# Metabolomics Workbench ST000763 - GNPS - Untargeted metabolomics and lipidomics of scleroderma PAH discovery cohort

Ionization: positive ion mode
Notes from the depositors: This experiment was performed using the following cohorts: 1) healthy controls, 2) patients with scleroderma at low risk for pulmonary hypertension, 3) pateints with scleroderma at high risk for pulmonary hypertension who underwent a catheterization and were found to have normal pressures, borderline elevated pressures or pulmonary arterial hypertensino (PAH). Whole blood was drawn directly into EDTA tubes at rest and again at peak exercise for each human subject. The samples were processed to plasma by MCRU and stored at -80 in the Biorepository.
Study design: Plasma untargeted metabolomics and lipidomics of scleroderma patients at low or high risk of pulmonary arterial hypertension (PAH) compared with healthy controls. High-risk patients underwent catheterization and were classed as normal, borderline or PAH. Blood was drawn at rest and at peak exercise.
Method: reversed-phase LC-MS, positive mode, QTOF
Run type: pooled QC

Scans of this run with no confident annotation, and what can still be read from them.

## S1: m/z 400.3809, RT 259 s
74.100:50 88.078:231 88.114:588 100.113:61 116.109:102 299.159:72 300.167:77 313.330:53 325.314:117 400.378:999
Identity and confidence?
Best ion formula, uncertain: C24H50NO3+. This scan alone may not settle the call.

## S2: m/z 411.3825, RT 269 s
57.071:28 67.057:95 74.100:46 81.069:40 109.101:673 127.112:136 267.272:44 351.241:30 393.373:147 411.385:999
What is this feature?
Neutral losses: H2O to 393.373. Best ion formula, uncertain: C26H51O3+. This scan alone may not settle the call. (p = 0.78).
Ranked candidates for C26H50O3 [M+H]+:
  9% 4-(oxolan-2-yl)butan-2-yl octadecanoate, CCCCCCCCCCCCCCCCCC(=O)OC(C)CCC1CCCO1
  6% octyl (Z,12R)-12-hydroxyoctadec-9-enoate, CCCCCCCCOC(=O)CCCCCCCC=CCC(O)CCCCCC
  85% none of these

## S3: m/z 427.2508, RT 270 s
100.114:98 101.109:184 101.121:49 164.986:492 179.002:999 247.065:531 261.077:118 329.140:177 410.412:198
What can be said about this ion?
Tentative formulas, best first: C23H39O5S+ 0.19. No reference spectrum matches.

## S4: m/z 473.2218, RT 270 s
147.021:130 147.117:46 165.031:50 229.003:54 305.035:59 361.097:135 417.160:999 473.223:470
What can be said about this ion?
Neutral losses: C4H8 to 417.160. Tentative formulas, best first: C23H39O6P2+ 0.36. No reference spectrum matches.

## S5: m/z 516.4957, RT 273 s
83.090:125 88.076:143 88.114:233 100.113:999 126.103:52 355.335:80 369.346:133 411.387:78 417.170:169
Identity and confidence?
Best ion formula, uncertain: C31H66NO4+. This scan alone may not settle the call.

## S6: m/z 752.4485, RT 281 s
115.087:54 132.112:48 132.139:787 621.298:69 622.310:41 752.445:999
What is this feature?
Small ions: 132.139 C7H18NO+, 115.087 C5H11N2O+. No formula scored well. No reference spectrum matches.

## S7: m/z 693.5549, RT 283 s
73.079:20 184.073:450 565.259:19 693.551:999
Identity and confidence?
Tentative formulas, best first: C37H78N2O7P+ 0.18. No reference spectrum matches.

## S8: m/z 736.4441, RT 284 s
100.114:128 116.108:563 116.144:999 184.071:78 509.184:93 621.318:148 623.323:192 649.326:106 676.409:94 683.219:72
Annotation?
Small ions: 116.144 C7H18N+, 116.108 C6H14NO+. No formula scored well. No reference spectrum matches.

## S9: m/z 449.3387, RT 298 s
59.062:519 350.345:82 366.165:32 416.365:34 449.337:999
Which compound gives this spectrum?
Best ion formula, uncertain: C29H46NaO2+. This ion alone may not settle the call.

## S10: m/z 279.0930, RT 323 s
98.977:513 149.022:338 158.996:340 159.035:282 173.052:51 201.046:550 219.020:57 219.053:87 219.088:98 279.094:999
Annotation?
Neutral losses: C6H6 to 201.046. Triphenylphosphine oxide, O=P(c1ccccc1)(c1ccccc1)c1ccccc1 or a close isomer (C18H15OP, [M+H]+).

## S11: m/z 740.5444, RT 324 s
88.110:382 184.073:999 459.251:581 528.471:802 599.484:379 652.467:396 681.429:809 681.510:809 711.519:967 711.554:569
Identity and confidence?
Tentative formulas, best first: C45H74NO7+ 0.16. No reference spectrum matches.

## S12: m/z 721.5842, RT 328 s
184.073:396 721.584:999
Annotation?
Likely formula C39H81N2O7P ([M+H]+, ion C39H82N2O7P+). (p = 0.85)

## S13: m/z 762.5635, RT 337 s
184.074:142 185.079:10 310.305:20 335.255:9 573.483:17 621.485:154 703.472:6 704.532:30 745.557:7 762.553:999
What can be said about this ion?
A weak lead: PS O-35:1, C41H80NO9P, [M+H]+. (p = 0.63)

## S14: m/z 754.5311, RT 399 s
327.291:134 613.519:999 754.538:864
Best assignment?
A weak lead: PE 35:1, C40H78NO8P, [M+Na]+. This scan alone may not settle the call. (p = 0.61)

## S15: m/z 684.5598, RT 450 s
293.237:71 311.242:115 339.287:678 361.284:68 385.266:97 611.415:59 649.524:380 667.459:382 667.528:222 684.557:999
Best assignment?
Neutral losses: H2O + NH3 to 649.524. Ion formula C43H74NO5+; adduct and structure open. This scan alone may not settle the call.

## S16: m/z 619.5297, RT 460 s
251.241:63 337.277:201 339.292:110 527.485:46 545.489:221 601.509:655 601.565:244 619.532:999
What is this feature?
Ion formula C39H71O5+; adduct and structure open. This scan alone may not settle the call.

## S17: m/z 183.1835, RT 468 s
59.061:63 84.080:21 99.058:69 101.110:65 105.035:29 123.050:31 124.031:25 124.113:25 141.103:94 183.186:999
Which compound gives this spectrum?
Small ions: 84.080 C5H10N+. Commonly read as 84.080 (lysine or pipecolate immonium), though other structures fit. No formula scored well. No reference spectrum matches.

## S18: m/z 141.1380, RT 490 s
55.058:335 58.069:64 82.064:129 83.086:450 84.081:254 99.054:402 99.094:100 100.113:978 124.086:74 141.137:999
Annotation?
Neutral losses: C3H9N to 82.064. Small ions: 100.113 C6H14N+, 84.081 C5H10N+, 83.086 C6H11+, 82.064 C5H8N+. Commonly read as 84.081 (lysine or pipecolate immonium), though other structures fit. No formula scored well. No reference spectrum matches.

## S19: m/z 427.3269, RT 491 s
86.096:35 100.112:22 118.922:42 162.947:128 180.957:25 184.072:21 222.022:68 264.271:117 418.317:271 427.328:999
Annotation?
Small ions: 100.112 C6H14N+, 86.096 C5H12N+. No formula scored well. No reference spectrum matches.

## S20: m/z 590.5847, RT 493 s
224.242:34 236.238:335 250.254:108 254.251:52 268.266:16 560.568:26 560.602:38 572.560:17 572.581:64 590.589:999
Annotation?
Likely the lipid Cer 39:1;O2 (C39H77NO3, [M+H-H2O]+). This scan alone may not settle the call. (p = 0.82)

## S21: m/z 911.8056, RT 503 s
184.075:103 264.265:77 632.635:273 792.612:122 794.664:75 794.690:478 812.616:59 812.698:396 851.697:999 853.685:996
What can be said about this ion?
Best ion formula, uncertain: C54H107N2O8+.

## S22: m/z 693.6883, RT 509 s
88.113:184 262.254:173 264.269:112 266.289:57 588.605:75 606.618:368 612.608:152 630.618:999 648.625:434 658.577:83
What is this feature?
Likely inorganic or metal-containing ion. (p = 0.80)

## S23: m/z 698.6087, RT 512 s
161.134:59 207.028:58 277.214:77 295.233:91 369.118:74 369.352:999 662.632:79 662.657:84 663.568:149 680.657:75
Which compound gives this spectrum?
Likely formula C45H76O4 ([M+NH4]+, ion C45H80NO4+). Class: Steroids and steroid derivatives. This scan alone may not settle the call. (p = 0.85)

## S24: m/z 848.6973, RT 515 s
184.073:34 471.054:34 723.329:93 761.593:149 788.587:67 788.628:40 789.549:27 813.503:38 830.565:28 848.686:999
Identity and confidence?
Ion formula C49H95NNaO8+; adduct and structure open. This ion alone may not settle the call.

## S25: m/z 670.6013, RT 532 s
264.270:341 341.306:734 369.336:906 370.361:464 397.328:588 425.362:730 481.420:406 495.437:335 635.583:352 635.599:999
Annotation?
Best ion formula, uncertain: C40H80NO6+. This scan alone may not settle the call.

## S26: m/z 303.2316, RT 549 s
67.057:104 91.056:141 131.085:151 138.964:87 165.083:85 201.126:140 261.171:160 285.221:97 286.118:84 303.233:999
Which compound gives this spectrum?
Neutral losses: H2O to 285.221. Ion formula C20H31O2+; adduct and structure open.

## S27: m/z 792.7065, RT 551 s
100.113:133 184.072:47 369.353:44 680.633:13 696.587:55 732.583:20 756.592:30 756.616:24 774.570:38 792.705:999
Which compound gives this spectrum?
Small ions: 100.113 C6H14N+. No formula scored well. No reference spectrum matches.

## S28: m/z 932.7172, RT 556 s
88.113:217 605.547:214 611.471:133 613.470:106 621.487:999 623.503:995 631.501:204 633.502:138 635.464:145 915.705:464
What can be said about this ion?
Small ions: 88.113 C5H14N+. No formula scored well. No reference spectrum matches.

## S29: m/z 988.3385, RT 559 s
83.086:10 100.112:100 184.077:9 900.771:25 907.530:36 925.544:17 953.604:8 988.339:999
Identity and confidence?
Small ions: 100.112 C6H14N+, 83.086 C6H11+. No formula scored well. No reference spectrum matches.

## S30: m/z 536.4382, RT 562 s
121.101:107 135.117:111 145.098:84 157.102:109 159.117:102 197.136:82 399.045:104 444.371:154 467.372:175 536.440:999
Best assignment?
Small ions: 159.117 C12H15+, 157.102 C12H13+, 135.117 C10H15+, 121.101 C9H13+. No formula scored well. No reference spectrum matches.

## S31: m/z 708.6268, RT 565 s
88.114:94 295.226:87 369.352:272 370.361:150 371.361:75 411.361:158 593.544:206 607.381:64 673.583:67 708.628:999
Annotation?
Likely formula C47H78O3 ([M+NH4]+, ion C47H82NO3+). This scan alone may not settle the call. (p = 0.71)

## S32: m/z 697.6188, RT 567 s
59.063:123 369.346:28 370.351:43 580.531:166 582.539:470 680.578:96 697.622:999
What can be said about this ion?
Likely inorganic or metal-containing ion. This scan alone may not settle the call. (p = 0.78)

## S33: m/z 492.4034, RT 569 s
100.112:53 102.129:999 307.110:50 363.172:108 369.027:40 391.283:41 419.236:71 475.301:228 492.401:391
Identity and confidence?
Small ions: 102.129 C6H16N+, 100.112 C6H14N+. Tentative formulas, best first: C30H54NO4+ 0.44. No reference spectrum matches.

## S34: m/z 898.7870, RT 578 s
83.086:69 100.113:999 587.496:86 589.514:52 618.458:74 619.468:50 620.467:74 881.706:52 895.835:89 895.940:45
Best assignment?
Best ion formula, uncertain: C57H104NO6+. This ion alone may not settle the call. (p = 0.59)
